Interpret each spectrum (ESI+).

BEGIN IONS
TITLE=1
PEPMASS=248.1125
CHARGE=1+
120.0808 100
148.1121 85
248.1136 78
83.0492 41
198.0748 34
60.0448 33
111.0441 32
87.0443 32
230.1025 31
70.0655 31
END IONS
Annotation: Best ion formula, uncertain: C10H18NO6+. (p = 0.74). RT = 151 s.
Peak assignments: 248.1136 = C10H18NO6+ precursor; 230.1025 = C10H16NO5+ (loss of H2O); 120.0808 = C8H10N+; 111.0441 = C6H7O2+; 87.0443 = C4H7O2+; 83.0492 = C5H7O+; 70.0655 = C4H8N+; 60.0448 = C2H6NO+

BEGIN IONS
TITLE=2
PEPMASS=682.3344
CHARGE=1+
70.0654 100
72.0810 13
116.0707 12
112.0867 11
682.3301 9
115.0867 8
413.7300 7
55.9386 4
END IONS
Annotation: Small ions: 116.0707 C5H10NO2+, 115.0867 C5H11N2O+, 112.0867 C5H10N3+, 72.0810 C4H10N+, 70.0654 C4H8N+. Possible markers: 70.0654 (proline immonium). No confident formula. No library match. RT = 152 s

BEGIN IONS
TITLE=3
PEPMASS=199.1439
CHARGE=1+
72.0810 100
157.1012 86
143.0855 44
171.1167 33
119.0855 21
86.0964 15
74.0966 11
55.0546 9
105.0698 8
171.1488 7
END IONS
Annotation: Small ions: 119.0855 C9H11+, 105.0698 C8H9+, 86.0964 C5H12N+, 74.0966 C4H12N+, 72.0810 C4H10N+, 55.0546 C4H7+. No confident formula. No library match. RT = 155 s

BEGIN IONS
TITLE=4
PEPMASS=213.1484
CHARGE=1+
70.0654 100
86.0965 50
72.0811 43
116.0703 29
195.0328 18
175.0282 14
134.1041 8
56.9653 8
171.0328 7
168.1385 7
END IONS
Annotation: Small ions: 168.1385 C10H18NO+. No confident formula. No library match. RT = 163 s

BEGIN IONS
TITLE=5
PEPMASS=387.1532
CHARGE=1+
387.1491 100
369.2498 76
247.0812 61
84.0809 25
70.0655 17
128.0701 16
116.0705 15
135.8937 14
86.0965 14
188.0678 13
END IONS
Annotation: Small ions: 116.0705 C5H10NO2+, 86.0965 C5H12N+, 84.0809 C5H10N+, 70.0655 C4H8N+. Possible markers: 86.0965 (leucine or isoleucine immonium), 84.0809 (lysine or pipecolate immonium), 70.0655 (proline immonium). No confident formula. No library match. RT = 175 s

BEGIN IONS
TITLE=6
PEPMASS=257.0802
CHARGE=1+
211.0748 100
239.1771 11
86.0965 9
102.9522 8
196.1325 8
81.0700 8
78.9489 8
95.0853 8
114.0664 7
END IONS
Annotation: Best ion formula, uncertain: C15H13O4+. (p = 0.65). RT = 181 s.
Peak assignments: 211.0748 = C14H11O2+ (loss of CH2O2)

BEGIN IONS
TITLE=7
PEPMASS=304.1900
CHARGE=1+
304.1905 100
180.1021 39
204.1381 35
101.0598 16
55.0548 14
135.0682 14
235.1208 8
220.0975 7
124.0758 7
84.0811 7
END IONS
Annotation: Best ion formula, uncertain: C18H26NO3+. (p = 0.76). RT = 182 s.
Peak assignments: 304.1905 = C18H26NO3+ precursor; 235.1208 = C13H17NO3+•; 220.0975 = C12H14NO3+ (loss of C6H12); 204.1381 = C13H18NO+; 180.1021 = C10H14NO2+; 135.0682 = C8H9NO+•; 124.0758 = C7H10NO+; 101.0598 = C5H9O2+; 84.0811 = C5H10N+; 55.0548 = C4H7+

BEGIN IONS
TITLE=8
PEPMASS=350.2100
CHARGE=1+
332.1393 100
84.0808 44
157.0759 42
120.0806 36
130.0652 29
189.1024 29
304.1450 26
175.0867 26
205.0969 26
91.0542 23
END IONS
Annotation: Small ions: 157.0759 C10H9N2+, 130.0652 C9H8N+, 120.0806 C8H10N+, 91.0542 C7H7+, 84.0808 C5H10N+. Possible markers: 130.0652 (indole methylene), 120.0806 (phenylalanine immonium), 91.0542 (benzyl or tropylium). No confident formula. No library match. RT = 194 s

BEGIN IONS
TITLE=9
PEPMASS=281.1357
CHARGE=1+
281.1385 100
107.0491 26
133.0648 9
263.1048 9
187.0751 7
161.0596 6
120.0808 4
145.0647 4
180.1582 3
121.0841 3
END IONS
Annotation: Small ions: 120.0808 C8H10N+. Possible markers: 120.0808 (phenylalanine immonium). No confident formula. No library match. RT = 198 s

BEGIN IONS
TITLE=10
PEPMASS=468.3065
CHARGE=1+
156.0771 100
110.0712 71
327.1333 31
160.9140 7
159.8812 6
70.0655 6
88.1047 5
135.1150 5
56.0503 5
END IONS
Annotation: Best ion formula, uncertain: C24H42N3O6+. Likely class: Carboxylic acids and derivatives. This scan alone may not settle the call. (p = 0.89). RT = 201 s.
Peak assignments: 156.0771 = C6H10N3O2+; 110.0712 = C5H8N3+; 70.0655 = C4H8N+; 56.0503 = C3H6N+

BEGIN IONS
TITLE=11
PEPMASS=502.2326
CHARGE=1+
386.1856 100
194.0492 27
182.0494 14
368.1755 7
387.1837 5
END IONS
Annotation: Tentative formulas, best first: C20H42NO9P2+, score 0.32. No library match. RT = 202 s

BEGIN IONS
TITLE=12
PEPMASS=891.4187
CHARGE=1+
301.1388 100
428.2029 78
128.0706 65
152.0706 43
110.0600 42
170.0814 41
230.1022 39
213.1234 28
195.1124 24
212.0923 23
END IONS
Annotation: Small ions: 170.0814 C8H12NO3+, 152.0706 C8H10NO2+, 128.0706 C6H10NO2+, 110.0600 C6H8NO+. No confident formula. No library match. RT = 204 s

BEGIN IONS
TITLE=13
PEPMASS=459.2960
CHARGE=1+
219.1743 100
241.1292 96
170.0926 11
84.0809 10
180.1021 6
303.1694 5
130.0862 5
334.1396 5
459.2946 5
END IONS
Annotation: Tentative formulas, best first: C25H39N4O4+, score 0.54. Top candidate: [M+H]+ of C25H38N4O4. If C25H39N4O4+: assigned ions: 303.1694 C17H23N2O3+, 241.1292 C10H17N4O3+, 219.1743 C15H23O+, 180.1021 C10H14NO2+, 170.0926 C7H12N3O2+, 130.0862 C6H12NO2+, 84.0809 C5H10N+. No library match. RT = 215 s

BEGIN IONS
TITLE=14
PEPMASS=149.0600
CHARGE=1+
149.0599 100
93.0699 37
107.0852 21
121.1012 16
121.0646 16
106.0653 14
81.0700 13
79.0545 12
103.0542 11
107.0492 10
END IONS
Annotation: Neutral losses: CO to 121.0646, C2H2O to 107.0492, CH2O2 to 103.0542. Small ions: 121.0646 C8H9O+, 107.0492 C7H7O+, 103.0542 C8H7+, 93.0699 C7H9+, 79.0545 C6H7+. No confident formula. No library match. RT = 217 s

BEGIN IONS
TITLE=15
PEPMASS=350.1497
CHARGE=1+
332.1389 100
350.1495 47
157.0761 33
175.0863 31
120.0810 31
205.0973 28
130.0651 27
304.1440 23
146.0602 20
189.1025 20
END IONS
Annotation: [M+H]+ of C20H19N3O3; a weak lead is O=C1NC(Cc2ccccc2)C(=O)N2C1CC1(O)c3ccccc3NC21 or something close to it. (p = 0.51). RT = 222 s.
Possible structures for C20H19N3O3 [M+H]+ (probability): O=C1NC(Cc2ccccc2)C(=O)N2C1CC1(O)c3ccccc3NC21: 0.51; O=C1NC(Cc2cn(O)c3ccccc23)C(=O)NC1Cc1ccccc1: 0.06; other: 0.43
Peak assignments: 350.1495 = C20H20N3O3+ precursor; 332.1389 = C20H18N3O2+ (loss of H2O); 304.1440 = C19H18N3O+ (loss of CH2O2); 205.0973 = C11H13N2O2+; 189.1025 = C11H13N2O+; 175.0863 = C10H11N2O+; 157.0761 = C10H9N2+; 146.0602 = C9H8NO+; 130.0651 = C9H8N+; 120.0810 = C8H10N+

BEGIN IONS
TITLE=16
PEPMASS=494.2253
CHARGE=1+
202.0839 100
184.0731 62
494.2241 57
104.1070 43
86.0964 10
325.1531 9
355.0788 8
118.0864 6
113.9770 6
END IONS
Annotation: Small ions: 118.0864 C5H12NO2+, 104.1070 C5H14NO+, 86.0964 C5H12N+. Possible markers: 104.1070 (choline). Tentative formulas, best first: C25H33N3NaO6+, score 0.20. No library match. RT = 227 s

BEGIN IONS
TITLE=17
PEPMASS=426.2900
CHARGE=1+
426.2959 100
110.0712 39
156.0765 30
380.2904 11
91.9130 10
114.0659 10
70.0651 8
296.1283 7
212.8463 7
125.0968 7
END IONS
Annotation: Small ions: 156.0765 C6H10N3O2+, 114.0659 C4H8N3O+, 110.0712 C5H8N3+, 70.0651 C4H8N+. Possible markers: 110.0712 (histidine immonium), 70.0651 (proline immonium). No confident formula. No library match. RT = 228 s

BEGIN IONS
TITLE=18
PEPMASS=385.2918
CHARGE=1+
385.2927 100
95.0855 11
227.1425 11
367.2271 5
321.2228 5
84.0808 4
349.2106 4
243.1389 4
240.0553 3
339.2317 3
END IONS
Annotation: Small ions: 95.0855 C7H11+, 84.0808 C5H10N+. Possible markers: 84.0808 (lysine or pipecolate immonium). No confident formula. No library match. RT = 234 s

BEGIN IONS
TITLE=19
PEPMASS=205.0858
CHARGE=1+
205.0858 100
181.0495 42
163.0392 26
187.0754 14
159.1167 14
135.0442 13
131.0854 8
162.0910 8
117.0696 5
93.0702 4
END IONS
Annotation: The ion is C12H13O3+. (p = 0.98). RT = 234 s.
Peak assignments: 205.0858 = C12H13O3+ precursor; 187.0754 = C12H11O2+ (loss of H2O); 163.0392 = C9H7O3+ (loss of C3H6); 135.0442 = C8H7O2+ (loss of C4H6O); 131.0854 = C10H11+ (loss of C2H2O3); 117.0696 = C9H9+ (loss of C3H4O3); 93.0702 = C7H9+

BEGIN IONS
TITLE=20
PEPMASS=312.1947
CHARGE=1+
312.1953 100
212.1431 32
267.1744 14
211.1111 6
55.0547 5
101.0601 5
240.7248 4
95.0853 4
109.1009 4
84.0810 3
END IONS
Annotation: Best ion formula, uncertain: C20H26NO2+. This scan alone may not settle the call. (p = 0.87). RT = 237 s.
Peak assignments: 312.1953 = C20H26NO2+ precursor; 267.1744 = C19H23O+ (loss of CH3NO); 212.1431 = C15H18N+; 211.1111 = C15H15O+; 109.1009 = C8H13+; 101.0601 = C5H9O2+; 95.0853 = C7H11+; 84.0810 = C5H10N+; 55.0547 = C4H7+

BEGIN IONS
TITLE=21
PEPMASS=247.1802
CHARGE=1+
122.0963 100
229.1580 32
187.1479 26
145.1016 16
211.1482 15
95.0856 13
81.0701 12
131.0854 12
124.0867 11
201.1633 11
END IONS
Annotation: Small ions: 145.1016 C11H13+, 131.0854 C10H11+, 122.0963 C8H12N+, 95.0856 C7H11+, 81.0701 C6H9+. No confident formula. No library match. RT = 247 s

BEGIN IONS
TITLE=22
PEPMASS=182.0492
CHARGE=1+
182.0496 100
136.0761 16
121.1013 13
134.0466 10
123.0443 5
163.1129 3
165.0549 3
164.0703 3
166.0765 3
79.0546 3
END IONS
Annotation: Best ion formula, uncertain: C6H8N5S+. RT = 252 s

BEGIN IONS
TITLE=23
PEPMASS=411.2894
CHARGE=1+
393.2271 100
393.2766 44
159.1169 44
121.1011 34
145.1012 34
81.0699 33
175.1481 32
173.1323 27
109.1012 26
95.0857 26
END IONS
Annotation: Best ion formula, uncertain: C27H39O3+. (p = 0.67). RT = 254 s.
Peak assignments: 175.1481 = C13H19+; 173.1323 = C13H17+; 159.1169 = C12H15+; 145.1012 = C11H13+; 121.1011 = C9H13+; 109.1012 = C8H13+; 95.0857 = C7H11+; 81.0699 = C6H9+

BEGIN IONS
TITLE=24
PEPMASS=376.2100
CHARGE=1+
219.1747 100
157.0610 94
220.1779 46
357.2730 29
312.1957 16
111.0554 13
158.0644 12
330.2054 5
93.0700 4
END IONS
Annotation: Best ion formula, uncertain: C19H31NNaO5+. This ion alone may not settle the call. RT = 255 s

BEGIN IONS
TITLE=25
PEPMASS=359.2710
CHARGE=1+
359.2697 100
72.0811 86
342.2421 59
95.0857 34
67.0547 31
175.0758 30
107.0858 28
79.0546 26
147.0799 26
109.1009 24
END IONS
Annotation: Best ion formula, uncertain: C22H35N2O2+. (p = 0.76). RT = 259 s.
Peak assignments: 359.2697 = C22H35N2O2+ precursor; 342.2421 = C22H32NO2+ (loss of NH3); 175.0758 = C11H11O2+; 147.0799 = C10H11O+; 109.1009 = C8H13+; 107.0858 = C8H11+; 95.0857 = C7H11+; 79.0546 = C6H7+; 72.0811 = C4H10N+; 67.0547 = C5H7+

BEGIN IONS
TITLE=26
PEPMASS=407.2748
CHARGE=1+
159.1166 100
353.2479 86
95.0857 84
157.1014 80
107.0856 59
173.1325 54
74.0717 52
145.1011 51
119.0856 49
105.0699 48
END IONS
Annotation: Small ions: 173.1325 C13H17+, 159.1166 C12H15+, 157.1014 C12H13+, 145.1011 C11H13+, 119.0856 C9H11+, 107.0856 C8H11+, 105.0699 C8H9+, 95.0857 C7H11+, 74.0717 C2H8N3+. No confident formula. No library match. RT = 270 s

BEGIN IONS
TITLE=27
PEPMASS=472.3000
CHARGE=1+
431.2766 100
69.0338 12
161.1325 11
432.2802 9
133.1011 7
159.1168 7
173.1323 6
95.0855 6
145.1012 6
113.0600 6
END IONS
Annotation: Small ions: 173.1323 C13H17+, 161.1325 C12H17+, 159.1168 C12H15+, 145.1012 C11H13+, 133.1011 C10H13+, 113.0600 C6H9O2+, 95.0855 C7H11+, 69.0338 C4H5O+. No confident formula. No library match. RT = 272 s

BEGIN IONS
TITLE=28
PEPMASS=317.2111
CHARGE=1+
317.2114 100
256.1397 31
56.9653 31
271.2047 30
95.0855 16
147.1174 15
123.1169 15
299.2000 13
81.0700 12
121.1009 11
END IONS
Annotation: The ion is C20H29O3+. (p = 0.99). RT = 286 s.
Possible structures (probability): C=CC1(C)CC2CCC3C(C)(C(=O)O)CCCC3(C)C2=CC1=O as [M+H]+: 0.13; C=C1C(=O)C23CCC4C(C)(C(=O)O)CCCC4(C)C2CCC1C3 as [M+H]+: 0.09; CC(C)C1(O)C=C2C(=O)CC3C(C)(C(=O)O)CCCC3(C)C2CC1 as [M+H-H2O]+: 0.08; C=CC1(C)C=C2C(=O)CC3C(C)(C(=O)O)CCCC3(C)C2CC1 as [M+H]+: 0.05; CC1(C(=O)O)CCCC2(C)C3CCC4=CCOC4CC3=CCC12 as [M+H]+: 0.03; other: 0.62
Peak assignments: 317.2114 = C20H29O3+ precursor; 299.2000 = C20H27O2+ (loss of H2O); 147.1174 = C11H15+; 123.1169 = C9H15+; 121.1009 = C9H13+; 95.0855 = C7H11+; 81.0700 = C6H9+

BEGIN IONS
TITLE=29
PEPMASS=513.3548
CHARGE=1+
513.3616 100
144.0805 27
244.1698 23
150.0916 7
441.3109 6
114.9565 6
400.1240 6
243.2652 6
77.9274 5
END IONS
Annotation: Small ions: 150.0916 C9H12NO+, 144.0805 C10H10N+. No confident formula. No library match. RT = 289 s

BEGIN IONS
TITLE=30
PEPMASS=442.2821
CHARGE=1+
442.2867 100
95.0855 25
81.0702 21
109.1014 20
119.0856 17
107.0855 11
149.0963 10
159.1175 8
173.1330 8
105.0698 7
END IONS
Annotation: Small ions: 173.1330 C13H17+, 149.0963 C10H13O+, 119.0856 C9H11+, 109.1014 C8H13+, 107.0855 C8H11+, 105.0698 C8H9+, 95.0855 C7H11+, 81.0702 C6H9+. No confident formula. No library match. RT = 298 s

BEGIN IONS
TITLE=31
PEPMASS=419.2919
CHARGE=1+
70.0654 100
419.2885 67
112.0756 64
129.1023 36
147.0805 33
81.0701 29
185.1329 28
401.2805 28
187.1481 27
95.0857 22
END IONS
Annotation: Small ions: 129.1023 C6H13N2O+, 112.0756 C6H10NO+, 95.0857 C7H11+, 81.0701 C6H9+, 70.0654 C4H8N+. Possible markers: 70.0654 (proline immonium). No confident formula. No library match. RT = 304 s

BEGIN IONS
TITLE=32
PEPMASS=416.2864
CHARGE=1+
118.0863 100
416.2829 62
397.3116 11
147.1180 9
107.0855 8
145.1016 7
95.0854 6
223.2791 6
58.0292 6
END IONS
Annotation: Small ions: 145.1016 C11H13+, 118.0863 C5H12NO2+, 107.0855 C8H11+, 95.0854 C7H11+, 58.0292 C2H4NO+. No confident formula. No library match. RT = 313 s

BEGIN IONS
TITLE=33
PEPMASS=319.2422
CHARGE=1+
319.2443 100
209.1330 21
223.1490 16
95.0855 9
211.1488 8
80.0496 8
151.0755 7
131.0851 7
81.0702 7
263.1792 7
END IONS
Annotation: Neutral losses: C4H8 to 263.1792. Tentative formulas, best first: C24H31+, score 0.60. If C24H31+: fragments: 263.1792 C20H23+, 223.1490 C17H19+, 211.1488 C16H19+, 209.1330 C16H17+, 131.0851 C10H11+, 95.0855 C7H11+, 81.0702 C6H9+. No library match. RT = 317 s

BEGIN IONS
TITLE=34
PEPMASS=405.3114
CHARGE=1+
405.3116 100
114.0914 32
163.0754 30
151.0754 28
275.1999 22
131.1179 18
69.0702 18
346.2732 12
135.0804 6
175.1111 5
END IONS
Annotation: Tentative formulas, best first: C24H41N2O3+, score 0.57. Top candidate: [M+H]+ of C24H40N2O3. If C24H41N2O3+: assigned ions: 346.2732 C22H36NO2+, 275.1999 C18H27O2+, 175.1111 C12H15O+, 163.0754 C10H11O2+, 151.0754 C9H11O2+, 135.0804 C9H11O+, 131.1179 C6H15N2O+, 114.0914 C6H12NO+, 69.0702 C5H9+. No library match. RT = 336 s

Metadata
Species: Mus musculus
Acquired on: Q Exactive
Method: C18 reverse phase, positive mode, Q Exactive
Time: day -1
Setting: chronic disruption of rhythms
Latitude and longitude as deposited: 40.10 N, 107.25 W
Strain: C57BL/6N
Material: feces
Social defeat: SHC
Treatment: vehicle (borate-buffered saline)
Title: ONR Primary - Stool
